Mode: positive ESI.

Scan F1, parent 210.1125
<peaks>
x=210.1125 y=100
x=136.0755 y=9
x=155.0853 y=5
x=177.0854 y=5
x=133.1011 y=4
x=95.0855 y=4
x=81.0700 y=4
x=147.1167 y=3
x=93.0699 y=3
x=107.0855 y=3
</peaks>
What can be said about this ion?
C11H16NO3+; most likely C11H15NO3 as [M+H]+. No structure assigned. Elutes at 3.2 min.
Assigned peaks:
210.1125: precursor
136.0755: C8H10NO+
107.0855: C8H11+
95.0855: C7H11+
93.0699: C7H9+
81.0700: C6H9+

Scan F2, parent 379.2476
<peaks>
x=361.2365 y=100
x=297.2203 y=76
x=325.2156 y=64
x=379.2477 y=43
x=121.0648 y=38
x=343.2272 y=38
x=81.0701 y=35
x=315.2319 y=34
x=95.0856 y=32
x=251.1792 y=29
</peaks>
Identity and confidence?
C22H35O5+; most likely C22H34O5 as [M+H]+. No structure assigned. Elutes at 3.7 min.
Assigned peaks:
379.2477: precursor
361.2365: C22H33O4+
343.2272: C22H31O3+
325.2156: C22H29O2+
315.2319: C21H31O2+
297.2203: C21H29O+
251.1792: C19H23+
121.0648: C8H9O+
95.0856: C7H11+
81.0701: C6H9+

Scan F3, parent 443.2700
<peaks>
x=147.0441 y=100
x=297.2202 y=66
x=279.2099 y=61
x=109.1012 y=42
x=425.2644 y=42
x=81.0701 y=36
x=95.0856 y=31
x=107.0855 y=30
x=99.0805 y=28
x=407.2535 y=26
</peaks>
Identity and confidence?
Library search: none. Tentative formulas, best first: C29H35N2O2+, score 0.15. Small ions: 109.1012 C8H13+, 107.0855 C8H11+, 95.0856 C7H11+, 81.0701 C6H9+. Elutes at 3.0 min.

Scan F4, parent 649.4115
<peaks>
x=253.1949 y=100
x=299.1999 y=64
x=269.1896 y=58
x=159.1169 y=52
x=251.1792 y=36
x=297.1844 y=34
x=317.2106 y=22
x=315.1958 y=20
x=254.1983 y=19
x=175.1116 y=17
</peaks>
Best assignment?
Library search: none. No confident formula. Small ions: 159.1169 C12H15+. Elutes at 3.5 min.

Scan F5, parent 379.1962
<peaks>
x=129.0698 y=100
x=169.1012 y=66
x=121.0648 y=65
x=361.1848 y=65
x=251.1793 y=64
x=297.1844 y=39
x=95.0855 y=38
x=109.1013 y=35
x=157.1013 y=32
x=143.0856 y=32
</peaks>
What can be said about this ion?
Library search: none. Tentative formulas, best first: C18H27N4O5+, score 0.16. Precursor loses H2O to 361.1848. Small ions: 169.1012 C13H13+, 157.1013 C12H13+, 143.0856 C11H11+, 129.0698 C10H9+, 109.1013 C8H13+, 95.0855 C7H11+. Elutes at 3.6 min.

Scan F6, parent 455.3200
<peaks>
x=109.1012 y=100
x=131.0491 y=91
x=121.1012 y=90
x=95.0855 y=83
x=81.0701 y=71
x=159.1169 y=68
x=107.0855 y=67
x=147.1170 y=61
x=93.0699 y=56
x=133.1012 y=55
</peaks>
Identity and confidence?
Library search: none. No confident formula. Small ions: 159.1169 C12H15+, 147.1170 C11H15+, 109.1012 C8H13+, 107.0855 C8H11+, 95.0855 C7H11+, 93.0699 C7H9+, 81.0701 C6H9+. Elutes at 4.1 min.

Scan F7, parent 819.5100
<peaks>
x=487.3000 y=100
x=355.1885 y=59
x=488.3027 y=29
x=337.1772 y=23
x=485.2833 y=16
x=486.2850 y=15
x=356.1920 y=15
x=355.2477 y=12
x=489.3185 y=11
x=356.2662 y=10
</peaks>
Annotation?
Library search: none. No confident formula. Elutes at 4.0 min.

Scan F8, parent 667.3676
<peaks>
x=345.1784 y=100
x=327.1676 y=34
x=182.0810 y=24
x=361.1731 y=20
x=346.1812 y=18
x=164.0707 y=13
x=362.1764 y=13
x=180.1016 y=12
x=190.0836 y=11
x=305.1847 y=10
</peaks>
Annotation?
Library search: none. No confident formula. Elutes at 2.9 min.

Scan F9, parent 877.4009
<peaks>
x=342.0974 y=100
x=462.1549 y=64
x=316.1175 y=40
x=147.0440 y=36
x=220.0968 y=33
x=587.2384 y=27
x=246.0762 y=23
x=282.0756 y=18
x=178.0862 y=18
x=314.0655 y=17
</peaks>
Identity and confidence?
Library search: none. No confident formula. Elutes at 4.4 min.

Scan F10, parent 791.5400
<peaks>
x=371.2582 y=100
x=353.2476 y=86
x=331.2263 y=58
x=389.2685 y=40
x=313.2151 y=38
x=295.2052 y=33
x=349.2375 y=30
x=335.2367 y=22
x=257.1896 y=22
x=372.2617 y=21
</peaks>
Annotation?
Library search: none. No confident formula. Elutes at 3.7 min.

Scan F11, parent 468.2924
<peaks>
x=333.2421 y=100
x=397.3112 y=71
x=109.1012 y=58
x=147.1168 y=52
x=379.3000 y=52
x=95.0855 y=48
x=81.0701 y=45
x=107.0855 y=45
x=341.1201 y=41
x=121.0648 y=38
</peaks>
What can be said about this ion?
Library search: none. No confident formula. Small ions: 147.1168 C11H15+, 109.1012 C8H13+, 107.0855 C8H11+, 95.0855 C7H11+, 81.0701 C6H9+. Elutes at 3.8 min.

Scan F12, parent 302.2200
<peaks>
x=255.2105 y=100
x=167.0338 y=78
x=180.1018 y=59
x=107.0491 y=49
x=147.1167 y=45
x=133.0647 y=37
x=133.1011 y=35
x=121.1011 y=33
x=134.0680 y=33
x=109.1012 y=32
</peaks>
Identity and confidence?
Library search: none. No confident formula. Small ions: 147.1167 C11H15+, 109.1012 C8H13+. Elutes at 3.6 min.

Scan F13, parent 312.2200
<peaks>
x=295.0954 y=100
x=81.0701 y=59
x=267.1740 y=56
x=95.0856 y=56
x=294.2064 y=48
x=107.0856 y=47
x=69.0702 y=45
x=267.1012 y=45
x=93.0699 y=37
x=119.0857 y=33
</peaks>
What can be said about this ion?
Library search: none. No confident formula. Small ions: 119.0857 C9H11+, 107.0856 C8H11+, 95.0856 C7H11+, 93.0699 C7H9+, 81.0701 C6H9+, 69.0702 C5H9+. Elutes at 2.9 min.

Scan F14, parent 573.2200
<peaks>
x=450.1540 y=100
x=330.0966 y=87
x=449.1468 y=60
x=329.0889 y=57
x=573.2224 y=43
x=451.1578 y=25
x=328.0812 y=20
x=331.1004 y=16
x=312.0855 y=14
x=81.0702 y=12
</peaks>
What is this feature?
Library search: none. No confident formula. Small ions: 81.0702 C6H9+. Elutes at 4.2 min.

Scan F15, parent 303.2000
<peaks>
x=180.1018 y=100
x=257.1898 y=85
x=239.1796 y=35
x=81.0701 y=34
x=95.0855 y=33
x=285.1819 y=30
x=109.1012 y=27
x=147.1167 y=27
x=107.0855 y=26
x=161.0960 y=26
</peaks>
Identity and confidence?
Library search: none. No confident formula. Small ions: 109.1012 C8H13+, 95.0855 C7H11+, 81.0701 C6H9+. Elutes at 3.1 min.

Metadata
Sample origin: Rattus norvegicus
Acquired on: Q Exactive
Material: feces
Project: ONR RatStudy
